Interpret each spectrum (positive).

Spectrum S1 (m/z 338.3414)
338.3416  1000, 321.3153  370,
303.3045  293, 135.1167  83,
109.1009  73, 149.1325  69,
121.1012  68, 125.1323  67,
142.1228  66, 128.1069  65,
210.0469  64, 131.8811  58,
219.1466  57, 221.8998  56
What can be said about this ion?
Tentatively the lipid FA 22:1 amide (C22H43NO, [M+H]+). It comes off at 8.9 min.
Peaks:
- 109.1009 C8H13+
- 121.1012 C9H13+
- 125.1323 C9H17+
- 128.1069 C7H14NO+
- 135.1167 C10H15+
- 142.1228 C8H16NO+ (loss of C14H28)
- 149.1325 C11H17+ (loss of C11H27NO)
- 303.3045 C22H39+ (loss of H2O + NH3)
- 321.3153 C22H41O+ (loss of NH3)
- 338.3416 C22H44NO+ precursor

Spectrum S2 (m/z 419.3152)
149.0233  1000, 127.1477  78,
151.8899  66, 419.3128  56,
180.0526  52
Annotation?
Ion C26H43O4+, likely [M+H]+ of C26H42O4; structure open. Class: Benzene and substituted derivatives. It comes off at 8.9 min.
Peaks:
- 127.1477 C9H19+
- 149.0233 C8H5O3+
- 419.3128 C26H43O4+ precursor
Structure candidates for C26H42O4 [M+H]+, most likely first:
- Diisononyl phthalate, CC(C)CCCCCCOC(=O)c1ccccc1C(=O)OCCCCCCC(C)C (30%)
- Octyl decyl phthalate, CCCCCCCCCCOC(=O)c1ccccc1C(=O)OCCCCCCCC (6%)
- bis(3,4,4-trimethylhexyl) benzene-1,2-dicarboxylate, CCC(C)(C)C(C)CCOC(=O)c1ccccc1C(=O)OCCC(C)C(C)(C)CC (5%)
- Dinonyl phthalate, CCCCCCCCCOC(=O)c1ccccc1C(=O)OCCCCCCCCC (4%)
- bis(4,5-dimethylheptyl) benzene-1,2-dicarboxylate, CCC(C)C(C)CCCOC(=O)c1ccccc1C(=O)OCCCC(C)C(C)CC (4%)
- not listed (51%)

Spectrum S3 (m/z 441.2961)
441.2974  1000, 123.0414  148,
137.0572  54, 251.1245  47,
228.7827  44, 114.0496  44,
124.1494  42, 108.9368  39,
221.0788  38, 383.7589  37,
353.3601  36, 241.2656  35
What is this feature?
Ion C26H42NaO4+, likely [M+Na]+ of C26H42O4; structure open. Class: Benzene and substituted derivatives. Another ion of the same compound would help confirm this. It comes off at 8.9 min.
Peaks:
- 123.0414 C5H8NaO2+
- 137.0572 C6H10NaO2+
- 221.0788 C10H14NaO4+
- 251.1245 C12H20NaO4+ (loss of C14H22)
- 441.2974 C26H42NaO4+ precursor

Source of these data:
Species: Mus musculus
Mass spectrometer: Q Exactive
Material: primary neuronal culture
Extract: methanol-water (1:1), C18 fractions
Method: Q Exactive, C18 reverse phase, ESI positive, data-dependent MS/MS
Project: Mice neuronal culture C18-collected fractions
